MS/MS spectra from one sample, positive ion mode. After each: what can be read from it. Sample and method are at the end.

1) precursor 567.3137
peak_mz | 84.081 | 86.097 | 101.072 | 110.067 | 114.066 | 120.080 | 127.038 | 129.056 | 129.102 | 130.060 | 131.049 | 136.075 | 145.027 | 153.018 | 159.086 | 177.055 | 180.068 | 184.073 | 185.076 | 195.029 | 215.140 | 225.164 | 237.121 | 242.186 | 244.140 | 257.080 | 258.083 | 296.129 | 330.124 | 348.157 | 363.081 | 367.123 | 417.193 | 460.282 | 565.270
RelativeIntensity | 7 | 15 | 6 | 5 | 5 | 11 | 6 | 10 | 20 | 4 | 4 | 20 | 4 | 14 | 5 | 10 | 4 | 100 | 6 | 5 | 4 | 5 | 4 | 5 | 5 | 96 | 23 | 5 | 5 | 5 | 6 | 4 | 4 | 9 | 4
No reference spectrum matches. No formula scored well. Fragments with one fitting formula: 136.075 C8H10NO+, 129.102 C6H13N2O+, 120.080 C8H10N+, 114.066 C4H8N3O+, 86.097 C5H12N+, 84.081 C5H10N+. Commonly read as 136.075 (tyrosine immonium), though other structures fit. Eluted at 269 s.

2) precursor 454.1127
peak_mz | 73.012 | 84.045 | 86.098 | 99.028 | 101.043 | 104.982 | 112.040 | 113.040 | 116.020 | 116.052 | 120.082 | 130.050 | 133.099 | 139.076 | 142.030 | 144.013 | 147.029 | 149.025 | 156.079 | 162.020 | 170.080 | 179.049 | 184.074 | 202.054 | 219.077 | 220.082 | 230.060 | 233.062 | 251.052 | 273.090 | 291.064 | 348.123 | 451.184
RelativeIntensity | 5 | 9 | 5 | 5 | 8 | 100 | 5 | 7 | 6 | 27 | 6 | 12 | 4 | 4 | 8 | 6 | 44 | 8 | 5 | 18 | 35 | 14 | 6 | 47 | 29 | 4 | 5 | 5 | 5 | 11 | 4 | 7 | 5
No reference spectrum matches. No formula scored well. Fragments with one fitting formula: 147.029 C5H7O5+, 130.050 C5H8NO3+. Eluted at 271 s.

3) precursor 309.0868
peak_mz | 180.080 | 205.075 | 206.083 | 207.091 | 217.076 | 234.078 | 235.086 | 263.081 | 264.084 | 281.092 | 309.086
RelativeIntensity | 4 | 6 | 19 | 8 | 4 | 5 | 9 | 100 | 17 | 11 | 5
[M+H]+ of C17H12N2O4, probably Flazin, O=C(O)c1cc2c([nH]c3ccccc32)c(-c2ccc(CO)o2)n1. Class: Harmala alkaloids. Estimated probability 0.81. Eluted at 273 s.
Structure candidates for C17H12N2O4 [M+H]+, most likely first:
- Flazin, O=C(O)c1cc2c([nH]c3ccccc32)c(-c2ccc(CO)o2)n1, p=0.81
- none of these, p=0.19
Peaks:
- 205.075 C14H9N2+
- 206.083 C14H10N2+•
- 207.091 C14H11N2+
- 235.086 C15H11N2O+
- 263.081 C16H11N2O2+
- 281.092 C16H13N2O3+
- 309.086 precursor

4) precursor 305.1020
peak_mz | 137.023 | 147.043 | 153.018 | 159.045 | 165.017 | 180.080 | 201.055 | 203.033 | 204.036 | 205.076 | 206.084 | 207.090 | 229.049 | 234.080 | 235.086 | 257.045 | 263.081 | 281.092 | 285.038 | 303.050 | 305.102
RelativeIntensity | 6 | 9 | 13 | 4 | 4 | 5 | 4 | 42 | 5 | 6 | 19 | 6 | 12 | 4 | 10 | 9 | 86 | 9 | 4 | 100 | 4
Ion formula C16H17O6+; adduct and structure open. This scan alone may not settle the call. Much of the strong signal is not assigned to this ion. Eluted at 273 s.

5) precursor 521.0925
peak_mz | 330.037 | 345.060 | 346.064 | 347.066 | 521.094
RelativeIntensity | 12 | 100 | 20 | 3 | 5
Tentatively COc1c(-c2ccc(OC3OC(C(=O)O)C(O)C(O)C3O)c(O)c2)oc2cc3c(c(O)c2c1=O)OCO3 or a related isomer (C23H20O14, [M+H]+). Class: Flavonoids. Estimated probability 0.51. Eluted at 275 s.
Structure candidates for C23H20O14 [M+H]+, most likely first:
- COc1c(-c2ccc(OC3OC(C(=O)O)C(O)C(O)C3O)c(O)c2)oc2cc3c(c(O)c2c1=O)OCO3, p=0.24
- none of these, p=0.76
Peaks:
- 330.037 C16H10O8+•
- 345.060 C17H13O8+
- 521.094 precursor

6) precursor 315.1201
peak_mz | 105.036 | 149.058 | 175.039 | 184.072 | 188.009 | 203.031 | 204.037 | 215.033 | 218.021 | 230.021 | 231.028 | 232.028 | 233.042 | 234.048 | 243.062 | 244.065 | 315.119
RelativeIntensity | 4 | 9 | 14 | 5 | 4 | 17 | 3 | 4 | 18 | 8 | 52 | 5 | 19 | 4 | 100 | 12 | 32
Ion formula probably C16H20NaO5+. Estimated probability 0.56. Eluted at 276 s.
Peaks:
- 175.039 C10H7O3+
- 203.031 C9H8NaO4+
- 233.042 C10H10NaO5+
- 243.062 C12H12NaO4+
- 315.119 precursor

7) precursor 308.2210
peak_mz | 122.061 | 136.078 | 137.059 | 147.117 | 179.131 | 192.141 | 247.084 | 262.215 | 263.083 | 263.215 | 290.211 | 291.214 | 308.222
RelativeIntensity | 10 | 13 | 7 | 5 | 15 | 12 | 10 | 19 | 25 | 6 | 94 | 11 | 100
Ion formula C18H30NO3+; adduct and structure open. This scan alone may not settle the call. Eluted at 283 s.

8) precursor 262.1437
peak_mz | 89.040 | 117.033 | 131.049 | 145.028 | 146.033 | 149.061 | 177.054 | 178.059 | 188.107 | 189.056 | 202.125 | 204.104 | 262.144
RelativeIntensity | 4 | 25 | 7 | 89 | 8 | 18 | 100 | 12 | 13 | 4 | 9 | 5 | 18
Tentatively COc1cc(C=CC(=O)N2CCCCC2)ccc1O (C15H19NO3, [M+H]+). Class: Cinnamic acids and derivatives. Estimated probability 0.70. Eluted at 290 s.
Structure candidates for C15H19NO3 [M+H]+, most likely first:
- COc1cc(C=CC(=O)N2CCCCC2)ccc1O, p=0.70
- none of these, p=0.30
Peaks:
- 117.033 C8H5O+
- 131.049 C9H7O+
- 145.028 C9H5O2+
- 177.054 C10H9O3+
- 188.107 C12H14NO+
- 262.144 precursor

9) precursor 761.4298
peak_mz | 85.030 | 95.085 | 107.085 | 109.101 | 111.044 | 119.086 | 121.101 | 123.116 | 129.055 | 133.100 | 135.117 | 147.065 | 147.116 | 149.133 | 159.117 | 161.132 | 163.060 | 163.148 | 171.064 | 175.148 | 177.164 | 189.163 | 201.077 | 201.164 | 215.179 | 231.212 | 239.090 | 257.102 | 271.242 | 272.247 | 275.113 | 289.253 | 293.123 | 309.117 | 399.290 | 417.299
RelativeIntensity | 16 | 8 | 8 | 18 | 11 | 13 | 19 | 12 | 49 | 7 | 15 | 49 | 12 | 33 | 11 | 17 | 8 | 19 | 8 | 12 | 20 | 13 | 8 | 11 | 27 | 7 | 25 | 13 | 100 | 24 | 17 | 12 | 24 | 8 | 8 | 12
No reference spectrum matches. No formula scored well. Fragments with one fitting formula: 163.148 C12H19+, 163.060 C6H11O5+, 161.132 C12H17+, 159.117 C12H15+, 147.116 C11H15+, 147.065 C6H11O4+, 135.117 C10H15+, 129.055 C6H9O3+, 123.116 C9H15+, 121.101 C9H13+, 119.086 C9H11+, 111.044 C6H7O2+, 109.101 C8H13+, 107.085 C8H11+, 95.085 C7H11+. Eluted at 294 s.

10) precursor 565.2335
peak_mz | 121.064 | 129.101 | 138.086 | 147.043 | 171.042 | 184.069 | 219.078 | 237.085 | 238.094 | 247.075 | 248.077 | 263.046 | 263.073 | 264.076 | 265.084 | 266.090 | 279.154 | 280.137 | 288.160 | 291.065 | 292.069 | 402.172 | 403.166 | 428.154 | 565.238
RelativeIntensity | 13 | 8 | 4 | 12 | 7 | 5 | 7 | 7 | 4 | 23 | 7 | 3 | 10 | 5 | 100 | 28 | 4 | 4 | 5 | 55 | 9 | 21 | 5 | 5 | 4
Ion formula C34H33N2O6+; adduct and structure open. Class: 2-arylbenzofuran flavonoids. Estimated probability 1.00. Eluted at 318 s.
Peaks:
- 121.064 C8H9O+
- 147.043 C9H7O2+
- 247.075 C17H11O2+
- 266.090 C12H14N2O5+•
- 288.160 C17H22NO3+
- 291.065 C18H11O4+
- 402.172 C28H22N2O+•
- 403.166 C24H23N2O4+
- 565.238 precursor

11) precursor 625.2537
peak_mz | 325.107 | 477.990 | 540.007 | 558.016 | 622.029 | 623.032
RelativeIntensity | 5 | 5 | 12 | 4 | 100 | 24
Ion formula probably C36H37N2O8+. Much of the strong signal is not assigned to this ion. Eluted at 320 s.

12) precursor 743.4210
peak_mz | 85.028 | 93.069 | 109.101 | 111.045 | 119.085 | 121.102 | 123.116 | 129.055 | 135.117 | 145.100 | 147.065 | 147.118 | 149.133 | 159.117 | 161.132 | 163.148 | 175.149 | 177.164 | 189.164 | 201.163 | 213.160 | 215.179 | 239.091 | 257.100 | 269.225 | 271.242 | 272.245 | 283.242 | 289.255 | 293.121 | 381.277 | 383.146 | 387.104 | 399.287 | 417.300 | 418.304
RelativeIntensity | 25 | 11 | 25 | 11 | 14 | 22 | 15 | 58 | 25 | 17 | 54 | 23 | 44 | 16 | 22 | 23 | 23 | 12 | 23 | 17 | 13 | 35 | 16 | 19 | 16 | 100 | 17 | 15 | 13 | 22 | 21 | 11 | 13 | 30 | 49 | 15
Likely formula C38H62O14 ([M+H]+, ion C38H63O14+). Class: Prenol lipids. Estimated probability 0.77. Eluted at 340 s.
Peaks:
- 85.028 C4H5O2+
- 93.069 C7H9+
- 109.101 C8H13+
- 111.045 C6H7O2+
- 119.085 C9H11+
- 121.102 C9H13+
- 123.116 C9H15+
- 129.055 C6H9O3+
- 135.117 C10H15+
- 145.100 C11H13+
- 147.065 C6H11O4+
- 149.133 C11H17+
- 159.117 C12H15+
- 161.132 C12H17+
- 163.148 C12H19+
- 175.149 C13H19+
- 177.164 C13H21+
- 189.164 C14H21+
- 201.163 C15H21+
- 215.179 C16H23+
- 239.091 C12H15O5+
- 269.225 C20H29+
- 271.242 C20H31+
- 283.242 C21H31+
- 417.300 C26H41O4+

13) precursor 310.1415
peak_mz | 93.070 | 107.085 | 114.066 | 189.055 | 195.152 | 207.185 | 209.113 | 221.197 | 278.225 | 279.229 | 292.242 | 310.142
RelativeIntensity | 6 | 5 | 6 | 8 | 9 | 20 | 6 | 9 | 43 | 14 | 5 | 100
Ion formula C17H21NNaO3+; adduct and structure open. This ion alone may not settle the call. Eluted at 357 s.

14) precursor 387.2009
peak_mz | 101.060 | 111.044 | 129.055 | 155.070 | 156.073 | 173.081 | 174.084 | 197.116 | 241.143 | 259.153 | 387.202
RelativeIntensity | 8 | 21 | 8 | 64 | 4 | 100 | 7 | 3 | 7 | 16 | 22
Tentatively CC1(C)COC(=O)CCCCC(=O)OCCOC(=O)CCCCC(=O)OC1 (C19H30O8, [M+H]+). Class: Carboxylic acids and derivatives. Estimated probability 0.67. Eluted at 365 s.
Structure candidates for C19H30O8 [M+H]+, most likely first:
- CC1(C)COC(=O)CCCCC(=O)OCCOC(=O)CCCCC(=O)OC1, p=0.67
- none of these, p=0.33
Peaks:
- 101.060 C5H9O2+
- 111.044 C6H7O2+
- 129.055 C6H9O3+
- 155.070 C8H11O3+
- 173.081 C8H13O4+
- 241.143 C13H21O4+
- 259.153 C13H23O5+
- 387.202 precursor

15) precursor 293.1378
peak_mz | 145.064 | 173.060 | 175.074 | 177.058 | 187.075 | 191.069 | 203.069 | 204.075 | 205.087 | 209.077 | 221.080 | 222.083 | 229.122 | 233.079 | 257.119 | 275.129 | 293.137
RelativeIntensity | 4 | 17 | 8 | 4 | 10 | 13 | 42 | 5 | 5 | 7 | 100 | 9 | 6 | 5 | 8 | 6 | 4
Ion formula probably C16H21O5+. This ion alone may not settle the call. Estimated probability 0.54. Eluted at 370 s.
Peaks:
- 173.060 C11H9O2+
- 187.075 C12H11O2+
- 203.069 C12H11O3+
- 221.080 C12H13O4+
- 229.122 C15H17O2+
- 293.137 precursor

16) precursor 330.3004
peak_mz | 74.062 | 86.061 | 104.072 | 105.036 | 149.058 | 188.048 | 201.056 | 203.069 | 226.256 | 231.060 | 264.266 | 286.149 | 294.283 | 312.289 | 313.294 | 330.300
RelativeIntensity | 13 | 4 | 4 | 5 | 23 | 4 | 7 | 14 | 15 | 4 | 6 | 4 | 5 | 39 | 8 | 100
Ion formula probably C19H40NO3+. Eluted at 374 s.

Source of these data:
Source given for the study: food metagenome
MS platform: maXis
Material: Salsa_NFS
Food category: food_source_plant
Extract: ethanol-water (19:1)
Setting: solid material, frozen
Method: C18 reverse phase UHPLC, ESI positive, Bruker maXis impact HD
Project: GFOP - Food - Beverage - Data set 1
